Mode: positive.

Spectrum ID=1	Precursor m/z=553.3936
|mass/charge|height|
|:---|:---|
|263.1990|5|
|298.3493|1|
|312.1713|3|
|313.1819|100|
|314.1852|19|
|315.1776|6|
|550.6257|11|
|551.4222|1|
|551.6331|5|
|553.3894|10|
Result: Likely CCCCCCCCCCCCOC(=O)CCSCCC(=O)OCCCCCCC(O)CCCCC or a close isomer (C30H58O5S, [M+Na]+). Likely class: Carboxylic acids and derivatives. This ion alone may not settle the call. It comes off at 7.7 min.

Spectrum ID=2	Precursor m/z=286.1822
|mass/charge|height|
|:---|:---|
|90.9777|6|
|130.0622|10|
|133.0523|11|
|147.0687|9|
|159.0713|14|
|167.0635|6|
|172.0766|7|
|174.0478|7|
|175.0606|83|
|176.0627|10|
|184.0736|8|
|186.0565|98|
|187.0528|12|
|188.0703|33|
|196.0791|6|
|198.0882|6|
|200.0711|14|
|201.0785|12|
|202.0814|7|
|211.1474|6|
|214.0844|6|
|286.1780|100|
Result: Reads as calcium adduct ion (CaC15H29NNa+). It comes off at 8.2 min.

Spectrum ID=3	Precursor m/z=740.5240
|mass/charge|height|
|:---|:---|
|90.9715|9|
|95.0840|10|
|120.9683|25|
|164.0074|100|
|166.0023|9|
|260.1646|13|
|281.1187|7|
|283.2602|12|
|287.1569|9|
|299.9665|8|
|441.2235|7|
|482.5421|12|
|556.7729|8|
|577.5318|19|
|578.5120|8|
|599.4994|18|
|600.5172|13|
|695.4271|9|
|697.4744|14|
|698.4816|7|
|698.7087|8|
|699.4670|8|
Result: Best ion formula, uncertain: C39H76NNaO8P+. It comes off at 8.5 min.
Fragment ions: 120.9683 = C2H2O4P+ | 164.0074 = C2H8NNaO4P+ | 281.1187 = C18H17O3+ | 283.2602 = C18H35O2+ | 577.5318 = C34H74O4P+ | 599.4994 = C37H68NaO4+ | 697.4744 = C37H71NaO8P+ loss of C2H5N

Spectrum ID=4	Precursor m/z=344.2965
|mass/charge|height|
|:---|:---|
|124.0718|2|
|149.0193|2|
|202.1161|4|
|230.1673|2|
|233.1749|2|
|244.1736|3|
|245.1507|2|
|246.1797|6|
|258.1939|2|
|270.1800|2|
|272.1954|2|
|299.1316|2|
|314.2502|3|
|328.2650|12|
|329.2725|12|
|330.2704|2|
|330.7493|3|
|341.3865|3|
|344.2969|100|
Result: Best ion formula, uncertain: C23H38NO+. This scan alone may not settle the call. It comes off at 7.4 min.

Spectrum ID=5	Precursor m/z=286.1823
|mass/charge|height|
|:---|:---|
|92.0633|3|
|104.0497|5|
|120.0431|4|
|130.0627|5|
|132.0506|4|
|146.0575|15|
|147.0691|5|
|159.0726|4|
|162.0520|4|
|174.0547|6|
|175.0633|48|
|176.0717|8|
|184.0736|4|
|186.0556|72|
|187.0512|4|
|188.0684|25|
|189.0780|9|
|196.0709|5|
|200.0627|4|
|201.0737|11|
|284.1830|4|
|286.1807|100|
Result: Reads as calcium adduct ion (CaC15H29NNa+). It comes off at 7.4 min.

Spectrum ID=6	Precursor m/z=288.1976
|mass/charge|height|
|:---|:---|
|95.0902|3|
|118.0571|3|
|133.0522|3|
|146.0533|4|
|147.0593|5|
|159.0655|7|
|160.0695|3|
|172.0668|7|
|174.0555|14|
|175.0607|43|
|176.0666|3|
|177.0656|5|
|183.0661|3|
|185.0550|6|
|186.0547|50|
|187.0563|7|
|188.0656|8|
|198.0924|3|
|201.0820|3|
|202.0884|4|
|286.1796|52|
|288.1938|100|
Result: Reads as calcium adduct ion (CaC17H30N+). It comes off at 8.5 min.

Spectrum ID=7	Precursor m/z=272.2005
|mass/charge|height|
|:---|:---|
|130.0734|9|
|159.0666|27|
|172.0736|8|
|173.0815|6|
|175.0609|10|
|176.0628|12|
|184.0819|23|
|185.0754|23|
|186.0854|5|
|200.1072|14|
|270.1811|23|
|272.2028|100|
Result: Ion C18H26NO+, likely [M+H]+ of C18H25NO; structure open. It comes off at 8.1 min.

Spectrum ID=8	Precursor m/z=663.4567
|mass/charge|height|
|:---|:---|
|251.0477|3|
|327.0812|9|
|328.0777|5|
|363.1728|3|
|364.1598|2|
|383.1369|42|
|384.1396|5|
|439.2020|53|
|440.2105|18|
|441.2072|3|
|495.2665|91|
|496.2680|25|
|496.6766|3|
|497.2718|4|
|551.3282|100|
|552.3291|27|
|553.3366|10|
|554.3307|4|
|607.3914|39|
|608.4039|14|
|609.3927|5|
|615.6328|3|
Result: Likely Tris(2,4-di-tert-butylphenyl)phosphate, CC(C)(C)c1ccc(OP(=O)(Oc2ccc(C(C)(C)C)cc2C(C)(C)C)Oc2ccc(C(C)(C)C)cc2C(C)(C)C)c(C(C)(C)C)c1 (C42H63O4P, [M+H]+). It comes off at 7.3 min.
Ranked candidates for C42H63O4P [M+H]+: 76% Tris(2,4-di-tert-butylphenyl)phosphate, CC(C)(C)c1ccc(OP(=O)(Oc2ccc(C(C)(C)C)cc2C(C)(C)C)Oc2ccc(C(C)(C)C)cc2C(C)(C)C)c(C(C)(C)C)c1 | 24% not listed
Fragment ions: 383.1369 = C22H24O4P+ | 439.2020 = C26H32O4P+ | 495.2665 = C30H40O4P+ | 551.3282 = C34H48O4P+ | 607.3914 = C38H56O4P+ loss of C4H8

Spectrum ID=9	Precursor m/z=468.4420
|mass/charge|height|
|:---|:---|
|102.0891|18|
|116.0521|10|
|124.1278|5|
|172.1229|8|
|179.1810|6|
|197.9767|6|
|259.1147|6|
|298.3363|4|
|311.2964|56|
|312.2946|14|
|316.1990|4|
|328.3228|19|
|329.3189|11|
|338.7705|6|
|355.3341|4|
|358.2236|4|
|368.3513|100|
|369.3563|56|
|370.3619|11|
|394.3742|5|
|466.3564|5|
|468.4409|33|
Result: Tentatively CCCCCCCCCCCCCCCCCC(=O)OCCN1C(C)(C)CC(O)CC1(C)C or a related isomer (C29H57NO3, [M+H]+). Likely class: Fatty Acyls. It comes off at 7.8 min.
Ranked candidates for C29H57NO3 [M+H]+: 60% CCCCCCCCCCCCCCCCCC(=O)OCCN1C(C)(C)CC(O)CC1(C)C | 40% not listed
Fragment ions: 179.1810 = C13H23+ | 311.2964 = C20H39O2+ | 328.3228 = C20H42NO2+ | 355.3341 = C26H43+ | 368.3513 = C23H46NO2+ | 468.4409 = C29H58NO3+ (precursor)

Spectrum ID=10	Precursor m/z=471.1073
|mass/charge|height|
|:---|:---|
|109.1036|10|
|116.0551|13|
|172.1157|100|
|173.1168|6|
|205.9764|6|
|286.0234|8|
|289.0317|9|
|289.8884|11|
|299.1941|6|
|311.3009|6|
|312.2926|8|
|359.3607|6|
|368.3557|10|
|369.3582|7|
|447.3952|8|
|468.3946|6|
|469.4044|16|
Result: Best ion formula, uncertain: C26H16N4NaO4+. This ion alone may not settle the call. It comes off at 7.3 min.

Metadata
Organism: Pseudomonas aeruginosa
Mass spectrometer: microTOF LC
Preparation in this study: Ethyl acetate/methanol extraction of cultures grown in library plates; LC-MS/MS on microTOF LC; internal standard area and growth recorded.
Extract: ethyl acetate/methanol
Genotype: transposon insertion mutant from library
Strain: PA14
Study: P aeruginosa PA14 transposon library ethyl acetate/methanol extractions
